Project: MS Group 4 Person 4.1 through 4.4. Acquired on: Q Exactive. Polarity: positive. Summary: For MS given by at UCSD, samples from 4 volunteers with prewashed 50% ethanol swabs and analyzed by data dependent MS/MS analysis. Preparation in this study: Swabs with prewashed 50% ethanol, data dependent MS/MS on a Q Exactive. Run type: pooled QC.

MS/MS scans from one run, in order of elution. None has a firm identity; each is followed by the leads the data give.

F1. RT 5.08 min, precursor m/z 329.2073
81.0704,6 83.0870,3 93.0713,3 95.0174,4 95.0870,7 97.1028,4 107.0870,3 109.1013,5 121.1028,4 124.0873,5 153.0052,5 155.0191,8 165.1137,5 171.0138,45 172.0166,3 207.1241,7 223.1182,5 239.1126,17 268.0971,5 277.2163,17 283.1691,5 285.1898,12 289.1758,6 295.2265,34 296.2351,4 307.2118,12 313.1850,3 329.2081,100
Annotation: Fragments with one fitting formula: 165.1137 C8H13N4+, 124.0873 C6H10N3+, 109.1013 C8H13+, 81.0704 C6H9+. No confident formula. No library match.

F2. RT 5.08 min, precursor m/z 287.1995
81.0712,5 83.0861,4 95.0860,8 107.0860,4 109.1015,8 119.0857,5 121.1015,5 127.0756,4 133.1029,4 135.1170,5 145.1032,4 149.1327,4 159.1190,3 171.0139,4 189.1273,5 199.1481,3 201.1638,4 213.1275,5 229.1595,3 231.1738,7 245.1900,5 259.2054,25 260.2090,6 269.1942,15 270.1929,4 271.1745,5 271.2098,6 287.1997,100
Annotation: Tentative composition C19H27O2+. This ion alone may not settle the call. Confidence 0.74.
Peaks:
287.1997: C19H27O2+ precursor
259.2054: C18H27O+ (CO lost)
245.1900: C17H25O+ (C2H2O lost)
229.1595: C16H21O+ (C3H6O lost)
213.1275: C15H17O+ (C4H10O lost)
201.1638: C15H21+ (C4H6O2 lost)
199.1481: C15H19+ (C4H8O2 lost)
189.1273: C13H17O+ (C6H10O lost)
149.1327: C11H17+
135.1170: C10H15+
127.0756: C7H11O2+
121.1015: C9H13+
119.0857: C9H11+
109.1015: C8H13+
107.0860: C8H11+
95.0860: C7H11+
83.0861: C6H11+

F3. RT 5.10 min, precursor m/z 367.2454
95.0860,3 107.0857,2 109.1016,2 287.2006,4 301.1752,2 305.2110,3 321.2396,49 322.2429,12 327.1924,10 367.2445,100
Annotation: [M+Na]+ of C19H36O5; probably bempedoic acid, CC(C)(CCCCCC(O)CCCCCC(C)(C)C(=O)O)C(=O)O or a near isomer. Confidence 0.81.
Peaks:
367.2445: C19H36NaO5+ precursor
321.2396: C18H34NaO3+ (CH2O2 lost)
109.1016: C8H13+
107.0857: C8H11+
95.0860: C7H11+
Structure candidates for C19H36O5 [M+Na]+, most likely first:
bempedoic acid, CC(C)(CCCCCC(O)CCCCCC(C)(C)C(=O)O)C(=O)O, p=0.81
not listed, p=0.19

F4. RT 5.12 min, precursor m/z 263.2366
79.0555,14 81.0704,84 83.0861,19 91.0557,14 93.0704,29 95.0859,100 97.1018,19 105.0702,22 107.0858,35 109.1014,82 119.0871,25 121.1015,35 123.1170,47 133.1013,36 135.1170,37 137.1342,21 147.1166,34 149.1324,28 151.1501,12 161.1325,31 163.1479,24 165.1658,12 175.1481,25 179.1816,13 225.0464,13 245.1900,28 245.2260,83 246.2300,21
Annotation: Mass differences fit H2O to 245.2260. Fragments with one fitting formula: 161.1325 C12H17+, 149.1324 C11H17+, 147.1166 C11H15+, 135.1170 C10H15+, 133.1013 C10H13+, 123.1170 C9H15+, 121.1015 C9H13+, 109.1014 C8H13+, 107.0858 C8H11+, 105.0702 C8H9+, 97.1018 C7H13+, 95.0859 C7H11+, 93.0704 C7H9+, 83.0861 C6H11+, 81.0704 C6H9+. No confident formula. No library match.

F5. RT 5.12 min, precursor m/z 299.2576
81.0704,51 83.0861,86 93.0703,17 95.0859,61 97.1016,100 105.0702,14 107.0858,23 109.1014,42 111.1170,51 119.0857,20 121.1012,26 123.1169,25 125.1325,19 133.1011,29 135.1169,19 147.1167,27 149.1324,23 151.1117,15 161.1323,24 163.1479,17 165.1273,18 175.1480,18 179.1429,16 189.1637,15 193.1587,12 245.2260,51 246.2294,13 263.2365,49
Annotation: Likely formula C18H34O3 ([M+H]+, ion C18H35O3+). Confidence 0.80.
Peaks:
245.2260: C18H29+ (3 H2O lost)
163.1479: C12H19+
161.1323: C12H17+
151.1117: C10H15O+
149.1324: C11H17+
147.1167: C11H15+
135.1169: C10H15+
133.1011: C10H13+
125.1325: C9H17+
123.1169: C9H15+
121.1012: C9H13+
119.0857: C9H11+
111.1170: C8H15+
109.1014: C8H13+
107.0858: C8H11+
105.0702: C8H9+
97.1016: C7H13+
95.0859: C7H11+
93.0703: C7H9+
83.0861: C6H11+
81.0704: C6H9+
Structure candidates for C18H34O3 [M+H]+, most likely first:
FA 18:1+1O, CCCCCCCCC1OC1CCCCCCCC(=O)O, p=0.31
10-Oxooctadecanoic acid, CCCCCCCCC(=O)CCCCCCCCC(=O)O, p=0.05
12-Oxooctadecanoic acid, CCCCCCC(=O)CCCCCCCCCCC(=O)O, p=0.04
not listed, p=0.60

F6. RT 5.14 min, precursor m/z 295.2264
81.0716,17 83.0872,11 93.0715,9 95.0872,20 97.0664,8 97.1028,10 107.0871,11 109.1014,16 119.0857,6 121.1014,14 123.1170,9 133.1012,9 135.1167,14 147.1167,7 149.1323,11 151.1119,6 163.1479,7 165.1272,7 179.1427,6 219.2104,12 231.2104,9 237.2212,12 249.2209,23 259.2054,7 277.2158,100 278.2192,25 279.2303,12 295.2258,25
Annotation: The ion is C18H31O3+.

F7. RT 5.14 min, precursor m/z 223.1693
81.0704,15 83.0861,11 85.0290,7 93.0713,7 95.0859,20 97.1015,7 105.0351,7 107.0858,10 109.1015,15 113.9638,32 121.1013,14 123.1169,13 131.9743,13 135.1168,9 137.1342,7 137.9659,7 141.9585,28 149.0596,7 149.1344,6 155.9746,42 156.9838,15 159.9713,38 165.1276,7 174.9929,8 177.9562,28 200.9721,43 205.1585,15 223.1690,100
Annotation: Tentative composition C14H23O2+. Much of the strong signal is not assigned to this ion.

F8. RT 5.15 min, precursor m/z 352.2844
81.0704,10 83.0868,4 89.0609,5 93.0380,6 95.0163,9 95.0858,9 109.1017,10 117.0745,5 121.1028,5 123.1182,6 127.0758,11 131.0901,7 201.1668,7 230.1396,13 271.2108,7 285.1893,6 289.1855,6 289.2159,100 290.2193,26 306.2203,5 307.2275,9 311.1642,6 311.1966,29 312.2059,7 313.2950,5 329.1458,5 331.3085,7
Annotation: Tentative composition C21H38NO3+. The call may need more than this one scan. Confidence 0.54.
Peaks:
307.2275: C19H31O3+ (C2H7N lost)
289.2159: C19H29O2+ (C2H9NO lost)
127.0758: C7H11O2+
109.1017: C8H13+
95.0858: C7H11+
81.0704: C6H9+

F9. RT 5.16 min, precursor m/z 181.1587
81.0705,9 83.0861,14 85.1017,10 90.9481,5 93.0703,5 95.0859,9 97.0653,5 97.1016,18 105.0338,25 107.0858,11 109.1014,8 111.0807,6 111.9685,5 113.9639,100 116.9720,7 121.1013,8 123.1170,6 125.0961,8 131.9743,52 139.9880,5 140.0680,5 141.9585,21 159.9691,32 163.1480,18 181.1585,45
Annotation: The ion is C12H21O+. Much of the strong signal is not assigned to this ion.

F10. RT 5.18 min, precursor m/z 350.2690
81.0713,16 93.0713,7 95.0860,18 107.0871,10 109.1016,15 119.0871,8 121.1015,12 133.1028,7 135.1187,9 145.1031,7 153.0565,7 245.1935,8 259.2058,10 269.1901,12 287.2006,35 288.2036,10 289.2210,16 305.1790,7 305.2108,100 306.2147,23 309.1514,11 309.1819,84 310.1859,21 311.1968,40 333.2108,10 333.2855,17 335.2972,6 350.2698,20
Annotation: Tentative composition C21H36NO3+. Much of the strong signal is not assigned to this ion.

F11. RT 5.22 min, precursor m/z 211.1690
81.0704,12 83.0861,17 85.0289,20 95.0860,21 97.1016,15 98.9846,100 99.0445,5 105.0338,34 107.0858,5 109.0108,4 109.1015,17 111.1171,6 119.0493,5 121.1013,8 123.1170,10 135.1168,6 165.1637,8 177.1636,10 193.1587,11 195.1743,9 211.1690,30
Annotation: Likely formula C13H22O2 ([M+H]+, ion C13H23O2+).

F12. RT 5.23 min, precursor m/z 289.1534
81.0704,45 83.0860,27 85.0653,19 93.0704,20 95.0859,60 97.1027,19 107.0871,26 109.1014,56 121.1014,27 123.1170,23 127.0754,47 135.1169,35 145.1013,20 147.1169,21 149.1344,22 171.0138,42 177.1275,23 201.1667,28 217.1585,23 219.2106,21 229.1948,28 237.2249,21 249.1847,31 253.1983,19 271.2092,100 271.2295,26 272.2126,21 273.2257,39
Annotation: Tentative composition C12H27NaO4P+. The call may need more than this one scan.

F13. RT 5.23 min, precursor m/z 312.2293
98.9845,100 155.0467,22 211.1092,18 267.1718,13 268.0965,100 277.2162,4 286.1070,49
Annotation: Likely formula C14H31O4P ([M+NH4]+, ion C14H35NO4P+). Likely class: Organic phosphoric acids and derivatives. Confidence 0.70.
Peaks:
267.1718: C12H28O4P+ (C2H7N lost)
211.1092: C8H20O4P+
155.0467: C4H12O4P+
98.9845: H4O4P+

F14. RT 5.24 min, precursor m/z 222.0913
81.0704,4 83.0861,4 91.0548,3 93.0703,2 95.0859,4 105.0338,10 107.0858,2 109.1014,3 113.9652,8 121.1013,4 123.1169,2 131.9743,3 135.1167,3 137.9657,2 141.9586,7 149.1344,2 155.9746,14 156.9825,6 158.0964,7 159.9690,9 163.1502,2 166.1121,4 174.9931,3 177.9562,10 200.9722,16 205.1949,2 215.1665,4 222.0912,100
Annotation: Likely iron adduct ion: FeC8H22O3+. Confidence 0.62.

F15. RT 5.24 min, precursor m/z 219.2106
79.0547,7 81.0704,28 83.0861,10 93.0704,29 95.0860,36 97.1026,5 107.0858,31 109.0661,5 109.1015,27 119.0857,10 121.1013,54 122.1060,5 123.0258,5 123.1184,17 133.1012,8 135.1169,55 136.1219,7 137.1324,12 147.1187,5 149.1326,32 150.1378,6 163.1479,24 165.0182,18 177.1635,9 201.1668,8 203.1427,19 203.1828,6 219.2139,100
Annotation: Mass differences fit C3H6 to 177.1635, C4H8 to 163.1479. Candidate ion formulas, none certain: C16H27+ (76% of fragment height). Assuming C16H27+: assigned ions: 177.1635 C13H21+, 163.1479 C12H19+, 149.1326 C11H17+, 137.1324 C10H17+, 135.1169 C10H15+, 133.1012 C10H13+, 121.1013 C9H13+, 119.0857 C9H11+, 109.1015 C8H13+, 107.0858 C8H11+, 95.0860 C7H11+, 93.0704 C7H9+, 83.0861 C6H11+, 81.0704 C6H9+, 79.0547 C6H7+. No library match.
